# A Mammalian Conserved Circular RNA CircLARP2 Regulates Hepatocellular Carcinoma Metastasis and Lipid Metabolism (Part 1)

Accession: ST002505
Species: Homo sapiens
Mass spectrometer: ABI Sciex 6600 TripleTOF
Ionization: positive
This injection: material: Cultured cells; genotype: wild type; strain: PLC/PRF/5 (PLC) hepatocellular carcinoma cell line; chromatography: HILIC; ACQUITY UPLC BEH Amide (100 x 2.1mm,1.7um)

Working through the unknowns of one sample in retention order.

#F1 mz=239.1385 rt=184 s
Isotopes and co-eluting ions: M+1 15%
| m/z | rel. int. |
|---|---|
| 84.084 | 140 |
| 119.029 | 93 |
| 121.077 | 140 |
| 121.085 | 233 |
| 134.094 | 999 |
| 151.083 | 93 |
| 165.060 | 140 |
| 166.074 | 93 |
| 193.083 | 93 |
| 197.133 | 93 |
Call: Ion formula C10H24O4P+; adduct and structure open. May be an in-source fragment.

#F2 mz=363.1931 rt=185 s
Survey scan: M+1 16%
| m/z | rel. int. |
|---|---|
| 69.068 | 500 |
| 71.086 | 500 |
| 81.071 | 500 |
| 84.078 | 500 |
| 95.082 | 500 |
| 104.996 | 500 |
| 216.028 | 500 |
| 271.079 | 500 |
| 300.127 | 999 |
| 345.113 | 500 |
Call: Ion formula C19H32KO4+; adduct and structure open. This ion alone may not settle the call. Much of the strong signal is not assigned to this ion.

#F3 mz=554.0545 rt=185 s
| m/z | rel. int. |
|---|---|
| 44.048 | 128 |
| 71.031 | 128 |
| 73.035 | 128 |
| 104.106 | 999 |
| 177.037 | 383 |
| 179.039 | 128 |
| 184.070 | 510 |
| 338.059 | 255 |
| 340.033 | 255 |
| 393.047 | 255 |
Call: Small ions: 104.106 C5H14NO+, 44.048 C2H6N+. The spectrum may be mixed.

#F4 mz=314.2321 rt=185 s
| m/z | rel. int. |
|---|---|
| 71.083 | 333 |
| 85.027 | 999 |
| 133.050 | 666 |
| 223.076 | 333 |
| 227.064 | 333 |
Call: Tentative composition C17H32NO4+. (p = 0.78).
Annotated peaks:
- m/z 85.027 C4H5O2+
- m/z 133.050 C5H9O4+

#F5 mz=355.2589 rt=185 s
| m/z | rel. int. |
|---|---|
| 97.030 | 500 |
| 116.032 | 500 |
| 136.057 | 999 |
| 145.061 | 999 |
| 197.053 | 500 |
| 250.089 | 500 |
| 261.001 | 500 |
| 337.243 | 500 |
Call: Tentative composition C19H35N2O4+. This ion alone may not settle the call. The spectrum may be mixed.

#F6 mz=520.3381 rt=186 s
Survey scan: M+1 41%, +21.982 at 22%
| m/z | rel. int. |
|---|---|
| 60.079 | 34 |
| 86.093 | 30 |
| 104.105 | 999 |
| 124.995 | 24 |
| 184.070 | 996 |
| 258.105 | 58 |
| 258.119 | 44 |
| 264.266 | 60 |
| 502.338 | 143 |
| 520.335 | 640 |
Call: C26H51NO7P+; most likely C26H50NO7P as [M+H]+. No structure assigned.

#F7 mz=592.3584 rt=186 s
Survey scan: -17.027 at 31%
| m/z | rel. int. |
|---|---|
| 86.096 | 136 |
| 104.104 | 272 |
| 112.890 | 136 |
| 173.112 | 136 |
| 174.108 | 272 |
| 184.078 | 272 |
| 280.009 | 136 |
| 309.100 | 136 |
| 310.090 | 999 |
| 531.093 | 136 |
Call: Small ions: 86.096 C5H12N+.

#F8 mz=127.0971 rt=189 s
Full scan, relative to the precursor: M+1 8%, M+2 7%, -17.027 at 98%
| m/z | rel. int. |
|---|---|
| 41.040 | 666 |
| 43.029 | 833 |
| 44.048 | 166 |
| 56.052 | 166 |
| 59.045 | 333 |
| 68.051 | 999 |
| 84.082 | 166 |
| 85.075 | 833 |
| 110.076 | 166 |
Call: Tentative composition C5H11N4+. The call may need more than this one scan. (p = 0.59).
Annotated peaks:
- m/z 41.040 C3H5+ loss of C2H6N4
- m/z 85.075 C4H9N2+ loss of CH2N2
Chance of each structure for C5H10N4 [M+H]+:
- 0.27 2-(3-cyanopropyl)guanidine, N#CCCCN=C(N)N
- 0.73 not listed

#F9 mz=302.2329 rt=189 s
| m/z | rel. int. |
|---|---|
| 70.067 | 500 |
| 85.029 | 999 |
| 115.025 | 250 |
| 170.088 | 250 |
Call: Tentatively the lipid CAR 9:0 (C16H31NO4, [M+H]+). This scan alone may not settle the call. (p = 0.67).
Annotated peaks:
- m/z 85.029 C4H5O2+

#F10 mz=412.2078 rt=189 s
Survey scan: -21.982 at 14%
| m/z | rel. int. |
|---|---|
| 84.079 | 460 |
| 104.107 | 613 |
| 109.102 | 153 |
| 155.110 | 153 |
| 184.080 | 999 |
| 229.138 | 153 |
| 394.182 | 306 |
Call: Ion formula C17H35NO8P+; adduct and structure open. This scan alone may not settle the call.

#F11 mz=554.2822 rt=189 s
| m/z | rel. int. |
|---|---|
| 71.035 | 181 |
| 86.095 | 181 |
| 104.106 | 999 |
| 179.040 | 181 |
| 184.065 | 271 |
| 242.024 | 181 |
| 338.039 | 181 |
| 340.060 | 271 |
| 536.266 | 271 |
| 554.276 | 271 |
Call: Small ions: 104.106 C5H14NO+. The spectrum may be mixed.

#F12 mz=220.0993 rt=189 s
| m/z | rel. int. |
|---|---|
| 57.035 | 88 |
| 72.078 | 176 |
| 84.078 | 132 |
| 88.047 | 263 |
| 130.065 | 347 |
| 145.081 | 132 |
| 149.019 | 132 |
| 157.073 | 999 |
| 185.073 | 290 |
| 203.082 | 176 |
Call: Tentative formulas, best first: C9H18NO3S+ (32% of fragment height). Small ions: 57.035 C3H5O+.

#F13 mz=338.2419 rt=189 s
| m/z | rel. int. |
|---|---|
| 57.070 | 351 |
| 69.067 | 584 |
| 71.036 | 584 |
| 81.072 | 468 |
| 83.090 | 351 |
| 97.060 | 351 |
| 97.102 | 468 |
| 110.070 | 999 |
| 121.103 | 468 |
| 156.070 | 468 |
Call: Small ions: 97.102 C7H13+, 57.070 C4H9+. The spectrum may be mixed.

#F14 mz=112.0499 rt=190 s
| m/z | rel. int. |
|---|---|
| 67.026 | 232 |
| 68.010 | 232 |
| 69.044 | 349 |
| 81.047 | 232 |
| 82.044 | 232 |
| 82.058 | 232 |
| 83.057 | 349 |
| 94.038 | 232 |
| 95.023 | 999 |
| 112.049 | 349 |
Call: Ion formula C4H6N3O+; adduct and structure open. This scan alone may not settle the call.

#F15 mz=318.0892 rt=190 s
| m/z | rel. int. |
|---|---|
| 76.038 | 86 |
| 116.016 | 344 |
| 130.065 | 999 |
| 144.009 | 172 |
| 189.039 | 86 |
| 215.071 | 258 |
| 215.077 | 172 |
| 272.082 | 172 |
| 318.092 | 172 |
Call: Small ions: 130.065 C9H8N+, 76.038 C2H6NO2+.

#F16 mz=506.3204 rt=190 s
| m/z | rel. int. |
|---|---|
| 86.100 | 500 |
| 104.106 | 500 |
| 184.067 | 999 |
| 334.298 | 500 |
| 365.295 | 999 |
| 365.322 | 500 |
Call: Tentative composition C25H49NO7P+. This scan alone may not settle the call. (p = 0.69) The spectrum may be mixed.
Annotated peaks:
- m/z 104.106 C5H14NO+

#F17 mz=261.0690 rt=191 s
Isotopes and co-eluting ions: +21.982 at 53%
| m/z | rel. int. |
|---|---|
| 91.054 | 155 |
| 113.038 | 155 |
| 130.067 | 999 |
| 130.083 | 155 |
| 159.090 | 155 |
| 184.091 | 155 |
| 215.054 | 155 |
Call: Tentative formulas, best first: C13H13N2O2S+ (65% of fragment height). If right, neutral C13H12N2O2S, [M+H]+. Assuming C13H13N2O2S+: fragment formulas: 159.090 C10H11N2+, 113.038 C9H5+, 91.054 C7H7+.

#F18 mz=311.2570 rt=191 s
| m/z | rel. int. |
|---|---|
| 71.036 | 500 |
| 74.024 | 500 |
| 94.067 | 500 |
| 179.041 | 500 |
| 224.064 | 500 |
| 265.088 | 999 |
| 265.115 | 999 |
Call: Ion formula C19H35O3+; adduct and structure open. May be an in-source fragment. Much of the strong signal is not assigned to this ion. The spectrum may be mixed.

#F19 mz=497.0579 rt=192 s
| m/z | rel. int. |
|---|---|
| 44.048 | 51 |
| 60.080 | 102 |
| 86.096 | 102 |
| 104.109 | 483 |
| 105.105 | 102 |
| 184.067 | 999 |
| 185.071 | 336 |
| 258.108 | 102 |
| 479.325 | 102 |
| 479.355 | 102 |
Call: Small ions: 86.096 C5H12N+, 60.080 C3H10N+. The spectrum may be mixed.

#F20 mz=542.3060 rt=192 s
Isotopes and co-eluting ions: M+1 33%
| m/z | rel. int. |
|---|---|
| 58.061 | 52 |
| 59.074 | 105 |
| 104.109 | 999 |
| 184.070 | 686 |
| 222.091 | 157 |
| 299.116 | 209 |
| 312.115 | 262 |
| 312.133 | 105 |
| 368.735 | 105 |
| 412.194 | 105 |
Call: No annotation.

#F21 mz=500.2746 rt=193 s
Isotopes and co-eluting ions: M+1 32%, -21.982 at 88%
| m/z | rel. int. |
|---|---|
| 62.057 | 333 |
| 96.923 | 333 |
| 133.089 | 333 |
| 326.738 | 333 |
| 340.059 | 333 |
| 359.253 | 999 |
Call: Tentatively the lipid LPE 18:2 (C23H44NO7P, [M+Na]+). This ion alone may not settle the call. (p = 0.66).
Annotated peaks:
- m/z 359.253 C21H36NaO3+

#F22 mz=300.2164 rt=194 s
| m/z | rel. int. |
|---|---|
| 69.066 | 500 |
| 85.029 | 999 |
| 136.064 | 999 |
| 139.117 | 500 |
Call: Tentative composition C16H30NO4+. Much of the strong signal is not assigned to this ion. The spectrum may be mixed.

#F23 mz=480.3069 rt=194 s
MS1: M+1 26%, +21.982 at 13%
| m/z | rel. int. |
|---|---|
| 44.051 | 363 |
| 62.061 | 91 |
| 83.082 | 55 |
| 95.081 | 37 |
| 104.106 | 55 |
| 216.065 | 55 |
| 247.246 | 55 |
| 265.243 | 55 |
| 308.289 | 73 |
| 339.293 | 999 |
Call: Ion formula C23H47NO7P+; adduct and structure open. This scan alone may not settle the call. Much of the strong signal is not assigned to this ion.

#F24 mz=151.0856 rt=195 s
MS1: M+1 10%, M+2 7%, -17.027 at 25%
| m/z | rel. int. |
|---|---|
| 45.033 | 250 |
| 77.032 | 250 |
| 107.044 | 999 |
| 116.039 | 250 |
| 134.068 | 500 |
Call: Ion formula C8H11N2O+; adduct and structure open. This scan alone may not settle the call. Much of the strong signal is not assigned to this ion.

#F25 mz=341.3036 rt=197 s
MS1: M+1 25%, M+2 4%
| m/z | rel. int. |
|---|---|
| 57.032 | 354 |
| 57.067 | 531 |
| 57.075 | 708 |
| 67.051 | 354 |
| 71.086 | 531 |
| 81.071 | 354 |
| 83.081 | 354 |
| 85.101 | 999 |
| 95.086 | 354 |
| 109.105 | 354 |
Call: Small ions: 95.086 C7H11+, 85.101 C6H13+, 81.071 C6H9+, 71.086 C5H11+, 57.032 C3H5O+.

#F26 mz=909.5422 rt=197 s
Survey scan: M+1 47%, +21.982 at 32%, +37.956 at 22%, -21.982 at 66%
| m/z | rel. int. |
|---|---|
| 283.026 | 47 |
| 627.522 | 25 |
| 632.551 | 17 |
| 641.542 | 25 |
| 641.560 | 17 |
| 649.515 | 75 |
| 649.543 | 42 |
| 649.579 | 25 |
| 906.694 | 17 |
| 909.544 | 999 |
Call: Tentatively the lipid PI 38:4 (C47H83O13P, [M+Na]+). This ion alone may not settle the call. (p = 0.50)

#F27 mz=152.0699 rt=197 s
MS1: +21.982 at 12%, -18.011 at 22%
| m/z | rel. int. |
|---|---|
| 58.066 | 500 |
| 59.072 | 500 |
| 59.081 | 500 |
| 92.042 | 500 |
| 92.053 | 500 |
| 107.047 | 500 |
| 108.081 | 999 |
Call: C8H10NO2+; most likely C8H9NO2 as [M+H]+. No structure assigned.

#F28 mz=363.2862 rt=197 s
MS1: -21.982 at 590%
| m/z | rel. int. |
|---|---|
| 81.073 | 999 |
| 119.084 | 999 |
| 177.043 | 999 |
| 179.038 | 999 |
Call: Ion formula C21H40NaO3+; adduct and structure open. This ion alone may not settle the call. Much of the strong signal is not assigned to this ion.

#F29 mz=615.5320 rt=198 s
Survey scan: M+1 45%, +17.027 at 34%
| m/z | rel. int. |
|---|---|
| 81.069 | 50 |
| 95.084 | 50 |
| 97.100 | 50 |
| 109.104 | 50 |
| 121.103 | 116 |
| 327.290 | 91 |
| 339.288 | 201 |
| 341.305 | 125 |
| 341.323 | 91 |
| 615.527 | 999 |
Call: Small ions: 97.100 C7H13+.

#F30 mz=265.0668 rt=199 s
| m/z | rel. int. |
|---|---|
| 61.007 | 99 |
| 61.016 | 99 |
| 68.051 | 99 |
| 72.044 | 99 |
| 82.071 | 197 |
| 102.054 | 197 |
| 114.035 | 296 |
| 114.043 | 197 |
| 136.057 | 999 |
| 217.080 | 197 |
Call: Small ions: 102.054 C4H8NO2+, 72.044 C3H6NO+. The spectrum may be mixed.

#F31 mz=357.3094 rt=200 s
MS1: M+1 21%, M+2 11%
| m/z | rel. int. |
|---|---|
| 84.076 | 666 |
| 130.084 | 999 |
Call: Tentative composition C20H41N2O3+. This scan alone may not settle the call. Much of the strong signal is not assigned to this ion.

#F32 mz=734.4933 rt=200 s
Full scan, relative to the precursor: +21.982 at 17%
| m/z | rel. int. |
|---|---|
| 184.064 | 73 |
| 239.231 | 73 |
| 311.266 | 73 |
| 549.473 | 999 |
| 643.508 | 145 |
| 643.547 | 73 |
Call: Tentative composition C38H73NO10P+. This scan alone may not settle the call. (p = 0.70).
Annotated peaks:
- m/z 549.473 C31H65O7+

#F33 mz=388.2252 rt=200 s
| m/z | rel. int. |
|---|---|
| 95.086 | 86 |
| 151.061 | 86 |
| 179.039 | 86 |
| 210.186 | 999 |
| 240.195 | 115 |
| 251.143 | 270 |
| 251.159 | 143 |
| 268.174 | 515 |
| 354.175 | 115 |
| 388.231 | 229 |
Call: Tentative formulas, best first: C18H34N3O4S+ (77% of fragment height). Small ions: 95.086 C7H11+.

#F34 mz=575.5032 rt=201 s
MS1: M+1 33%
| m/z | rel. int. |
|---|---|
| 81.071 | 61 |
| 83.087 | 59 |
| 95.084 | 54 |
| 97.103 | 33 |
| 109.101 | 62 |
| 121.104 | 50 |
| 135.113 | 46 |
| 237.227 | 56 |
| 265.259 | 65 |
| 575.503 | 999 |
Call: Tentative composition C37H67O4+.
